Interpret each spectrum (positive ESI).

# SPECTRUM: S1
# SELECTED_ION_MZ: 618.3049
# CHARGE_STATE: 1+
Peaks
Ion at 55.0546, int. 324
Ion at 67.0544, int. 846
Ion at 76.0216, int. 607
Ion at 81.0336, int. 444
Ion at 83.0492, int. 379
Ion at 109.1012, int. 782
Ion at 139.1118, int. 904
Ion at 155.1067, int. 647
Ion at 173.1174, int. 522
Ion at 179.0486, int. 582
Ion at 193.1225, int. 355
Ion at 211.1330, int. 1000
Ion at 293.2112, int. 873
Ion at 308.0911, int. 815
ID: Best ion formula, uncertain: C28H48N3O10S+. The call may need more than this one scan. (p = 0.55). RT = 2.5 min.
Annotated peaks: m/z 55.0546 C4H7+ | m/z 67.0544 C5H7+ | m/z 76.0216 C2H6NS+ | m/z 81.0336 C5H5O+ | m/z 83.0492 C5H7O+ | m/z 109.1012 C8H13+ | m/z 139.1118 C9H15O+ | m/z 155.1067 C9H15O2+ | m/z 173.1174 C9H17O3+ | m/z 193.1225 C12H17O2+ | m/z 211.1330 C12H19O3+ | m/z 293.2112 C18H29O3+

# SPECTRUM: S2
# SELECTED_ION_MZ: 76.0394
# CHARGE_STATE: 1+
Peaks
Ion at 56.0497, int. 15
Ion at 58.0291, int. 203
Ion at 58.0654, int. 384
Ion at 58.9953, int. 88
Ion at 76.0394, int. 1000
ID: Ion C2H6NO2+, likely [M+H]+ of C2H5NO2; structure open. RT = 2.6 min

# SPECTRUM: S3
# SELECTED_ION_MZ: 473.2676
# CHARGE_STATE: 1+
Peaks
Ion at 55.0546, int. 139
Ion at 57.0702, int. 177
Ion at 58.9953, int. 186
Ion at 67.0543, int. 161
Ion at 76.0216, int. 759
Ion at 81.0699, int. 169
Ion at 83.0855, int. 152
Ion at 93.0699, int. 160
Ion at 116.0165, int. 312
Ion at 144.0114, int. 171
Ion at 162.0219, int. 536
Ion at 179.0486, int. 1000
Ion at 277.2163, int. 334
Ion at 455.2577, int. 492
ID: Best ion formula, uncertain: C23H41N2O6S+. This ion alone may not settle the call. (p = 0.62). RT = 2.6 min.
Annotated peaks: m/z 55.0546 C4H7+ | m/z 57.0702 C4H9+ | m/z 58.9953 C2H3S+ | m/z 67.0543 C5H7+ | m/z 76.0216 C2H6NS+ | m/z 81.0699 C6H9+ | m/z 83.0855 C6H11+ | m/z 93.0699 C7H9+ | m/z 116.0165 C4H6NOS+ | m/z 144.0114 C5H6NO2S+ | m/z 162.0219 C5H8NO3S+ | m/z 277.2163 C18H29O2+ | m/z 455.2577 C23H39N2O5S+ (H2O lost)

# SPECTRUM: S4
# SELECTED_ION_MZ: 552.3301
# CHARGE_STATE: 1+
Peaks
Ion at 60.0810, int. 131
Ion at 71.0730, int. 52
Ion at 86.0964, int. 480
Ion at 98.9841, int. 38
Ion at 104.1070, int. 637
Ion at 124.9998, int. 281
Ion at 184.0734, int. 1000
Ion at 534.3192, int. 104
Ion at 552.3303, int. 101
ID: Tentatively the lipid LPC 18:2;O2 (C26H50NO9P, [M+H]+). (p = 0.90). RT = 2.6 min.
Annotated peaks: m/z 60.0810 C3H10N+ | m/z 86.0964 C5H12N+ | m/z 104.1070 C5H14NO+ | m/z 124.9998 C2H6O4P+ | m/z 184.0734 C5H15NO4P+ | m/z 534.3192 C26H49NO8P+ (H2O lost) | m/z 552.3303 C26H51NO9P+ (precursor)

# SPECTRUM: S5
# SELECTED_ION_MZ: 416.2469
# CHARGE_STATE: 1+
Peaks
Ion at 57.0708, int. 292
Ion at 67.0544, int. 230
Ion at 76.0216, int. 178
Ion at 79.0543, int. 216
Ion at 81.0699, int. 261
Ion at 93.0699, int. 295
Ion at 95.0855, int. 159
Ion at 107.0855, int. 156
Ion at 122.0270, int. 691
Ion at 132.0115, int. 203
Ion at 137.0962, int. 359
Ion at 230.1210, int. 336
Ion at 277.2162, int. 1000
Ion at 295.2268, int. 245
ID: Best ion formula, uncertain: C21H38NO5S+. (p = 0.69). RT = 2.6 min.
Possible structures for C21H37NO5S [M+H]+ (probability): 11% CCCCCC=CC(CC(=O)CCCCCCCC(=O)O)SCC(N)C(=O)O (in silico) | 89% other
Annotated peaks: m/z 57.0708 C4H9+ | m/z 67.0544 C5H7+ | m/z 76.0216 C2H6NS+ | m/z 79.0543 C6H7+ | m/z 81.0699 C6H9+ | m/z 93.0699 C7H9+ | m/z 95.0855 C7H11+ | m/z 107.0855 C8H11+ | m/z 122.0270 C3H8NO2S+ | m/z 132.0115 C4H6NO2S+ | m/z 137.0962 C9H13O+ | m/z 230.1210 C11H20NO2S+ | m/z 277.2162 C18H29O2+ | m/z 295.2268 C18H31O3+

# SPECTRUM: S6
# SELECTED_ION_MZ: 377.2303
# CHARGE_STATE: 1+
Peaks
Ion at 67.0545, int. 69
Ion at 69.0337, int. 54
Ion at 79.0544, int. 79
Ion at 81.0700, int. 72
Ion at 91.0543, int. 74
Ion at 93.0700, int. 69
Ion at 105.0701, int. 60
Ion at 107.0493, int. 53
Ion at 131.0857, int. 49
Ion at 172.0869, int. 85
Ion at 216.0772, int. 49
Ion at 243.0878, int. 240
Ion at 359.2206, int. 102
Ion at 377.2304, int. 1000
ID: Best ion formula, uncertain: C20H34NaO5+. This ion alone may not settle the call. (p = 0.63). RT = 2.6 min.
Annotated peaks: m/z 67.0545 C5H7+ | m/z 69.0337 C4H5O+ | m/z 79.0544 C6H7+ | m/z 81.0700 C6H9+ | m/z 91.0543 C7H7+ | m/z 93.0700 C7H9+ | m/z 105.0701 C8H9+ | m/z 107.0493 C7H7O+ | m/z 131.0857 C10H11+ | m/z 172.0869 C10H13NaO+• | m/z 359.2206 C20H32NaO4+ (H2O lost) | m/z 377.2304 C20H34NaO5+ (precursor)

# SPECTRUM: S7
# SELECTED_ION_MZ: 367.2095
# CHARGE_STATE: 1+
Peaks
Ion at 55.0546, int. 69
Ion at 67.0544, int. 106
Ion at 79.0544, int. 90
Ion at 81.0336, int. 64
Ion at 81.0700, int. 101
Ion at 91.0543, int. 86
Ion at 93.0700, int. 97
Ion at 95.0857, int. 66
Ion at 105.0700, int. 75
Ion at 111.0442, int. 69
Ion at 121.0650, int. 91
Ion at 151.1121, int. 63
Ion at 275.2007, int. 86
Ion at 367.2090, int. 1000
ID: Ion C18H32NaO6+, likely [M+Na]+ of C18H32O6; structure open. (p = 0.85). RT = 2.6 min.
Annotated peaks: m/z 55.0546 C4H7+ | m/z 67.0544 C5H7+ | m/z 79.0544 C6H7+ | m/z 81.0336 C5H5O+ | m/z 81.0700 C6H9+ | m/z 91.0543 C7H7+ | m/z 93.0700 C7H9+ | m/z 95.0857 C7H11+ | m/z 105.0700 C8H9+ | m/z 111.0442 C6H7O2+ | m/z 121.0650 C8H9O+ | m/z 151.1121 C10H15O+ | m/z 275.2007 C18H27O2+ (H5NaO4 lost) | m/z 367.2090 C18H32NaO6+ (precursor)

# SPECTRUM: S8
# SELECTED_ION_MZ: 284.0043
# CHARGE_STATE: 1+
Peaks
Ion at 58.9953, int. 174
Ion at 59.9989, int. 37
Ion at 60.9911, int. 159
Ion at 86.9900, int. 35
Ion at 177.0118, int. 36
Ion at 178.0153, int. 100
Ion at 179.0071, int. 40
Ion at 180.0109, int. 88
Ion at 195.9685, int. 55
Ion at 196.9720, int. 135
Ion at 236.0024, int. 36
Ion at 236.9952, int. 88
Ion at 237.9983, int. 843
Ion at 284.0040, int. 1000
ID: Mass differences fit CH2O2 to 237.9983. Tentative formulas, best first: C11H10NO4S2+ 0.31. RT = 2.6 min

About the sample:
Organism: Mus musculus
MS platform: Q Exactive
Sample: material: small intestine tissue; method: C8 reverse phase, positive mode, Q Exactive ddMS2; time: 89 days post infection; health: healthy; setting: ileum; distance from anus: 10 cm; treatment: uninfected control
Project: Mice GIMap Small-Intestine Positive
MassIVE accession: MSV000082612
